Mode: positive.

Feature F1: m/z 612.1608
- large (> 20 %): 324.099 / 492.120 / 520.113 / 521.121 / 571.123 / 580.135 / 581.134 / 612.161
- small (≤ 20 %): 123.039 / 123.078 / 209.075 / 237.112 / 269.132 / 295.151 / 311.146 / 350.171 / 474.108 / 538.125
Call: Mass differences fit CH4O to 580.135. No confident formula. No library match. Elutes at 261 s.

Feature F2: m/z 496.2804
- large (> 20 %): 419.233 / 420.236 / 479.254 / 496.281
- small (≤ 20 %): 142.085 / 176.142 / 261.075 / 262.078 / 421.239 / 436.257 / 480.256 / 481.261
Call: Mass differences fit NH3 to 479.254. Tentative formulas, best first: C28H38N3O5+ (score 0.37, explains 79%). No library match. Elutes at 232 s.

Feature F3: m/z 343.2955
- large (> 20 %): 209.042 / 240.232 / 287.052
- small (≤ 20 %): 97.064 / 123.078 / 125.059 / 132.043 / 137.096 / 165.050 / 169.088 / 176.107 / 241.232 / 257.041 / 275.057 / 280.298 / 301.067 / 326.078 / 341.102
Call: Best ion formula, uncertain: C19H39N2O3+. Elutes at 248 s.

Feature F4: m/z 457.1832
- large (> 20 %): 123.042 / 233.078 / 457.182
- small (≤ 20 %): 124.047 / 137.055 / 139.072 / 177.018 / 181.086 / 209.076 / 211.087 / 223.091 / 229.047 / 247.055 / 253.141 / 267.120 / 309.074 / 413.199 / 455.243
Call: Ion C23H30NaO8+, likely [M+Na]+ of C23H30O8; structure open. Another ion of the same compound would help confirm this. Elutes at 214 s.
Fragment ions: m/z 139.072 C6H12NaO2+; m/z 177.018 C9H5O4+; m/z 209.076 C9H14NaO4+; m/z 223.091 C10H16NaO4+; m/z 247.055 C11H12NaO5+; m/z 253.141 C14H21O4+; m/z 457.182 C23H30NaO8+ precursor

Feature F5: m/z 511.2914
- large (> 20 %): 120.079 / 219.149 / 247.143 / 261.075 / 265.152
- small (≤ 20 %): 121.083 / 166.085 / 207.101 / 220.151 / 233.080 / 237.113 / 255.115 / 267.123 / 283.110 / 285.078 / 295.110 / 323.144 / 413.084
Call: Best ion formula, uncertain: C28H39N4O5+. Elutes at 222 s.
Fragment ions: m/z 120.079 C8H10N+; m/z 166.085 C9H12NO2+; m/z 207.101 C12H15O3+; m/z 237.113 C14H13N4+; m/z 247.143 C14H19N2O2+; m/z 255.115 C20H15+; m/z 265.152 C14H21N2O3+; m/z 267.123 C15H15N4O+; m/z 323.144 C15H21N3O5+•
Ranked candidates for C28H38N4O5 [M+H]+: Bilaid A, CC(C)C(NC(=O)C(N)Cc1ccccc1)C(=O)NC(C(=O)NC(Cc1ccccc1)C(=O)O)C(C)C (0.31); not listed (0.69)

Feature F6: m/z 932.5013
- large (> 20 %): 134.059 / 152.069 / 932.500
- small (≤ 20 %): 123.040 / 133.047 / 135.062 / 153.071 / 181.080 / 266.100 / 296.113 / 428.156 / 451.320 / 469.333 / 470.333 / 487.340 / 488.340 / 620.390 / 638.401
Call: [M+H]+ of C49H73NO16; a weak lead is monodeglucosyl avenacin A-1, CNc1ccccc1C(=O)OC1CC2(C)C(O)CC3(C)C4(C)CCC5C(C)(CO)C(OC6OCC(O)C(O)C6OC6OC(CO)C(O)C(O)C6O)CCC5(C)C4CC4OC43C2CC1(C)C=O or something close to it. Elutes at 257 s.
Fragment ions: m/z 134.059 C8H8NO+; m/z 152.069 C8H10NO2+; m/z 266.100 C13H16NO5+; m/z 469.333 C23H49O9+; m/z 487.340 C30H47O5+; m/z 620.390 C38H54NO6+; m/z 932.500 C49H74NO16+ precursor
Ranked candidates for C49H73NO16 [M+H]+: monodeglucosyl avenacin A-1, CNc1ccccc1C(=O)OC1CC2(C)C(O)CC3(C)C4(C)CCC5C(C)(CO)C(OC6OCC(O)C(O)C6OC6OC(CO)C(O)C(O)C6O)CCC5(C)C4CC4OC43C2CC1(C)C=O (0.13); CNc1ccccc1C(=O)OC1CC2(C)C(O)CC3(C)C4(C)CCC5C(C)(CO)C(OC6OCC(OC7OC(CO)C(O)C(O)C7O)C(O)C6O)CCC5(C)C4CC4OC43C2CC1(C)C=O (0.06); CNc1ccccc1C(=O)OC1CC2(C)C(O)CC3(C)C4(C)CCC5C(C)(C)C(OC6OCC(O)C(O)C6OC6OC(CO)C(O)C(O)C6O)CCC5(C)C4CC4OC43C2(O)CC1(C)C=O (in silico) (0.05); not listed (0.76)

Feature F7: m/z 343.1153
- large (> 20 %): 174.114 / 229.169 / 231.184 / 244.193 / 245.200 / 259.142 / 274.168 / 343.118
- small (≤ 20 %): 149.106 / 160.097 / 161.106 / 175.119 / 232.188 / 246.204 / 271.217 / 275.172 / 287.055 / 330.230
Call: Ion formula C17H20NaO6+; adduct and structure open. This scan alone may not settle the call. Much of the strong signal is not assigned to this ion. Elutes at 240 s.

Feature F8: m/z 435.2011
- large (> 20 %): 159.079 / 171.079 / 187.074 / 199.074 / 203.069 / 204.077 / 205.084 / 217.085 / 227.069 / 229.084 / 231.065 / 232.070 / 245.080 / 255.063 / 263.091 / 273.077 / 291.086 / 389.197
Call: Ion C23H31O8+, likely [M+H]+ of C23H30O8; structure open. Elutes at 213 s.
Fragment ions: m/z 159.079 C11H11O+; m/z 171.079 C12H11O+; m/z 187.074 C12H11O2+; m/z 199.074 C13H11O2+; m/z 203.069 C12H11O3+; m/z 204.077 C12H12O3+•; m/z 205.084 C12H13O3+; m/z 217.085 C13H13O3+; m/z 227.069 C14H11O3+; m/z 229.084 C14H13O3+; m/z 231.065 C13H11O4+; m/z 245.080 C14H13O4+; m/z 263.091 C14H15O5+

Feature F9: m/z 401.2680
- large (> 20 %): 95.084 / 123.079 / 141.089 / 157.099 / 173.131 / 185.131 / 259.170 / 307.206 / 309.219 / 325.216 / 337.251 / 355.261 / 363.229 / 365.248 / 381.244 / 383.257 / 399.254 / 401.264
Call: Ion C25H37O4+, likely [M+H]+ of C25H36O4; structure open. Elutes at 235 s.
Fragment ions: m/z 95.084 C7H11+; m/z 123.079 C8H11O+; m/z 141.089 C8H13O2+; m/z 157.099 C12H13+; m/z 173.131 C13H17+; m/z 185.131 C14H17+; m/z 309.219 C22H29O+ (loss of C3H8O3); m/z 337.251 C24H33O+ (loss of CH2O2 + H2O); m/z 355.261 C24H35O2+ (loss of CH2O2); m/z 383.257 C25H35O3+ (loss of H2O); m/z 401.264 C25H37O4+ precursor

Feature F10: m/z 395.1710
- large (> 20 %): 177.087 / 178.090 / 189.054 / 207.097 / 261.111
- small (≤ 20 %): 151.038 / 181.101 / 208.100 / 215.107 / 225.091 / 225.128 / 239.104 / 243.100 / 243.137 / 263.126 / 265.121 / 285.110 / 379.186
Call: Mass differences fit C6H12O6 to 215.107. No confident formula. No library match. Elutes at 221 s.

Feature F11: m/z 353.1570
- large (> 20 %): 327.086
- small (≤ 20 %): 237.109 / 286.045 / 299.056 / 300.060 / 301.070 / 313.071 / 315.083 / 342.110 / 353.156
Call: Best ion formula, uncertain: C16H26NaO7+. This scan alone may not settle the call. Much of the strong signal is not assigned to this ion. Elutes at 252 s.

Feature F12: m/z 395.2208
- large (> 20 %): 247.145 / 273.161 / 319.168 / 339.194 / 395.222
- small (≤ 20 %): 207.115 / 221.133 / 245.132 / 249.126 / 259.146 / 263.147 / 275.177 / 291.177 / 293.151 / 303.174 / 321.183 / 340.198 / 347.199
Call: Best ion formula, uncertain: C25H31O4+. Elutes at 251 s.
Fragment ions: m/z 207.115 C16H15+; m/z 245.132 C19H17+; m/z 247.145 C19H19+; m/z 249.126 C18H17O+; m/z 259.146 C20H19+; m/z 273.161 C21H21+; m/z 275.177 C21H23+; m/z 293.151 C20H21O2+; m/z 319.168 C22H23O2+ (loss of C3H8O2); m/z 321.183 C22H25O2+ (loss of C3H6O2); m/z 339.194 C22H27O3+ (loss of C3H4O); m/z 347.199 C24H27O2+ (loss of CH4O2); m/z 395.222 C25H31O4+ precursor

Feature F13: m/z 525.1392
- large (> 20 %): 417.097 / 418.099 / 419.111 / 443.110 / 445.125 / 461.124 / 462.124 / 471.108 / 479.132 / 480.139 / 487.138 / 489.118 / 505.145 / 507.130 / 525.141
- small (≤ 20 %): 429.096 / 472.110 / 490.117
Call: Best ion formula, uncertain: C27H25O11+. Elutes at 232 s.

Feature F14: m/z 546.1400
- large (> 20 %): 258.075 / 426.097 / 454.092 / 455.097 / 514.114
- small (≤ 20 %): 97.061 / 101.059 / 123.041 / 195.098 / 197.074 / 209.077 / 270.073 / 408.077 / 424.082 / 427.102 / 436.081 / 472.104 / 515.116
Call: Mass differences fit CH4O to 514.114. No confident formula. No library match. Elutes at 254 s.

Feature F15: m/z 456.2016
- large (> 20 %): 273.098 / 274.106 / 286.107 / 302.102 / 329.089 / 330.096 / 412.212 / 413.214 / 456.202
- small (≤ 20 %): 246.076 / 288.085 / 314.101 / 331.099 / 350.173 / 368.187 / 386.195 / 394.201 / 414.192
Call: Ion C25H30NO7+, likely [M+H]+ of C25H29NO7; structure open. Elutes at 247 s.
Fragment ions: m/z 246.076 C13H12NO4+; m/z 273.098 C15H15NO4+•; m/z 274.106 C15H16NO4+; m/z 286.107 C16H16NO4+; m/z 288.085 C15H14NO5+; m/z 302.102 C16H16NO5+; m/z 314.101 C17H16NO5+; m/z 329.089 C17H15NO6+•; m/z 330.096 C17H16NO6+; m/z 350.173 C22H24NO3+; m/z 386.195 C22H28NO5+ (loss of C3H2O2); m/z 394.201 C24H28NO4+ (loss of CH2O3); m/z 412.212 C24H30NO5+ (loss of CO2); m/z 456.202 C25H30NO7+ precursor
Ranked candidates for C25H29NO7 [M+H]+: CCCCCCCC(=O)C1=C2C=C3C=C(C=CC(=O)O)N(CCO)C=C3C(=O)C2(C)OC1=O (in silico) (0.13); not listed (0.87)

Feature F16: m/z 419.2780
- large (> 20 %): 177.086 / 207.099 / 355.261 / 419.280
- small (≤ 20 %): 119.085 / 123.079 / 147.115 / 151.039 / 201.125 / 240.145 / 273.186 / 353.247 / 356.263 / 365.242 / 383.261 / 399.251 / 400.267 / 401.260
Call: Mass differences fit CH2O2 + H2O to 355.261. Small ions: 119.085 C9H11+. No confident formula. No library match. Elutes at 227 s.

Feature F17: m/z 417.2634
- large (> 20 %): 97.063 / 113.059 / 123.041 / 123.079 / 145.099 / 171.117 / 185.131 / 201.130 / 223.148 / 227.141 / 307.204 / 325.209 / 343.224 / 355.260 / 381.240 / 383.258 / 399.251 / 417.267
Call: Best ion formula, uncertain: C25H37O5+. Elutes at 236 s.
Fragment ions: m/z 113.059 C6H9O2+; m/z 123.079 C8H11O+; m/z 145.099 C11H13+; m/z 185.131 C14H17+; m/z 223.148 C17H19+; m/z 227.141 C16H19O+; m/z 307.204 C22H27O+; m/z 343.224 C22H31O3+ (loss of C3H6O2); m/z 355.260 C24H35O2+ (loss of CH2O3); m/z 381.240 C25H33O3+ (loss of 2 H2O); m/z 399.251 C25H35O4+ (loss of H2O)

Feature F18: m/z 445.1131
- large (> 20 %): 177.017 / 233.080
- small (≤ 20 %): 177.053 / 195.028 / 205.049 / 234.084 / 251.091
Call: Tentative formulas, best first: C23H17N4O6+ (score 0.42, explains 97%). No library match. Elutes at 210 s.

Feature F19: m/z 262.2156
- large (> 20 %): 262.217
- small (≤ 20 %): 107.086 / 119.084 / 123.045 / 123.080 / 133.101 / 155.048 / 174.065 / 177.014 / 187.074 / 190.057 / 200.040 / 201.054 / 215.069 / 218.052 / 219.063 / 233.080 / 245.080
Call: Small ions: 133.101 C10H13+, 123.080 C8H11O+, 119.084 C9H11+, 107.086 C8H11+. No confident formula. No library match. Elutes at 204 s.

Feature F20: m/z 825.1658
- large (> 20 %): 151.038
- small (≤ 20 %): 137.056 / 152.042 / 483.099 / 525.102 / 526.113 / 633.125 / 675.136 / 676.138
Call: Best ion formula, uncertain: C42H33O18+. Elutes at 236 s.
Fragment ions: m/z 151.038 C8H7O3+
Ranked candidates for C42H32O18 [M+H]+: Diazaphilonic acid, Cc1cc(O)cc(O)c1C(=O)OC1(C)C(=O)C=C2C=C(C3C4=C(CC(C(=O)O)C3C(=O)O)OC=C3C(=O)C(C)(OC(=O)c5c(C)cc(O)cc5O)C(=O)C=C34)OC=C2C1=O (0.43); Cc1cc(O)cc(O)c1C(=O)OC1(C)C(=O)C=C2C=C(C3C4=C(CC(C(=O)O)C3C(=O)O)OC=C3C(=O)C(C)(OC(=O)c5cc(O)cc(O)c5C)C(=O)C=C34)OC=C2C1=O (0.12); not listed (0.45)

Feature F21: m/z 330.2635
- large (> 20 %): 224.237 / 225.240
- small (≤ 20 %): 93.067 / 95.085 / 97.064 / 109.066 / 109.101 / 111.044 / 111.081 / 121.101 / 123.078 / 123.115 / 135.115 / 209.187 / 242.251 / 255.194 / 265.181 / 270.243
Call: [M+H]+ of C18H35NO4; a weak lead is CCCCCCCCCCCCNC(C(=O)O)C(C)OC(C)=O or something close to it. Elutes at 260 s.
Fragment ions: m/z 95.085 C7H11+; m/z 97.064 C6H9O+; m/z 109.101 C8H13+; m/z 111.081 C7H11O+; m/z 121.101 C9H13+; m/z 123.115 C9H15+; m/z 224.237 C15H30N+; m/z 255.194 C15H27O3+ (loss of C3H9NO)
Ranked candidates for C18H35NO4 [M+H]+: CCCCCCCCCCCCNC(C(=O)O)C(C)OC(C)=O (0.35); CCCCCCCCCCCCCNC(COC(C)=O)C(=O)O (0.11); CCCCCCCCCCCCCC(O)C(NC(C)=O)C(=O)O (in silico) (0.06); 3-acetamido-2-hydroxyhexadecanoic acid, CCCCCCCCCCCCCC(NC(C)=O)C(O)C(=O)O (0.03); not listed (0.45)

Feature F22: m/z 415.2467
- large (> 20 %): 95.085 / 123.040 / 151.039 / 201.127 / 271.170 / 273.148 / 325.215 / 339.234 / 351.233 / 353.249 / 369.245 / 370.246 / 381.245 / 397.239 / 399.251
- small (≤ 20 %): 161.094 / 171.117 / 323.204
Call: Ion formula C25H35O5+; adduct and structure open. Elutes at 238 s.

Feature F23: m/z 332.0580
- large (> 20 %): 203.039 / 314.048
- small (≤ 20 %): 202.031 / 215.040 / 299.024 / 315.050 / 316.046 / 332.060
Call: Best ion formula, uncertain: C16H14NO5S+. Elutes at 229 s.
Fragment ions: m/z 202.031 C11H8NOS+; m/z 203.039 C11H9NOS+•; m/z 215.040 C12H9NOS+•; m/z 314.048 C16H12NO4S+ (loss of H2O); m/z 332.060 C16H14NO5S+ precursor
Ranked candidates for C16H13NO5S [M+H]+: Altenusinoide B, COc1cc(O)c(C(=O)O)c(-c2cc(O)c3ncsc3c2C)c1 (0.16); Altenusinoide A, COc1cc(O)c(C(=O)O)c(-c2c(C)cc(O)c3ncsc23)c1 (0.10); not listed (0.74)

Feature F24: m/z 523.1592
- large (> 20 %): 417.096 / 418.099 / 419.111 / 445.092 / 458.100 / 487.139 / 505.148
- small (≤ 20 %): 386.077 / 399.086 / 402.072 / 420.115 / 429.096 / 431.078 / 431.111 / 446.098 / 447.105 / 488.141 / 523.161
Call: Best ion formula, uncertain: C28H27O10+. Elutes at 234 s.
Fragment ions: m/z 386.077 C23H14O6+•; m/z 402.072 C23H14O7+•; m/z 417.096 C24H17O7+; m/z 419.111 C24H19O7+; m/z 429.096 C25H17O7+ (loss of C3H10O3); m/z 431.111 C25H19O7+ (loss of C3H8O3); m/z 447.105 C25H19O8+ (loss of C3H8O2); m/z 505.148 C28H25O9+ (loss of H2O); m/z 523.161 C28H27O10+ precursor

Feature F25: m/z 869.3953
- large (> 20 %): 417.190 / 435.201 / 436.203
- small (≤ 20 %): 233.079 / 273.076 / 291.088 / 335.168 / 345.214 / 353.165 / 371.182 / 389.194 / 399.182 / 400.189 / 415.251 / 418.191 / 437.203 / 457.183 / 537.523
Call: Best ion formula, uncertain: C46H61O16+. Another ion of the same compound would help confirm this. Elutes at 215 s.
Fragment ions: m/z 233.079 C13H13O4+; m/z 335.168 C15H27O8+; m/z 371.182 C22H27O5+; m/z 389.194 C22H29O6+; m/z 399.182 C16H31O11+; m/z 415.251 C18H39O10+; m/z 417.190 C23H29O7+; m/z 435.201 C23H31O8+; m/z 457.183 C25H29O8+

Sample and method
Source: Talaromyces pinophilus
Mass spectrometer: impact HD
Preparation in this study: Fungi grown on Cheerios-based solid medium, extracted, and analysed by LC-MS/MS on a Bruker impact HD QTOF.
Material: fungal culture extract
Medium: Cheerios-based medium
Study: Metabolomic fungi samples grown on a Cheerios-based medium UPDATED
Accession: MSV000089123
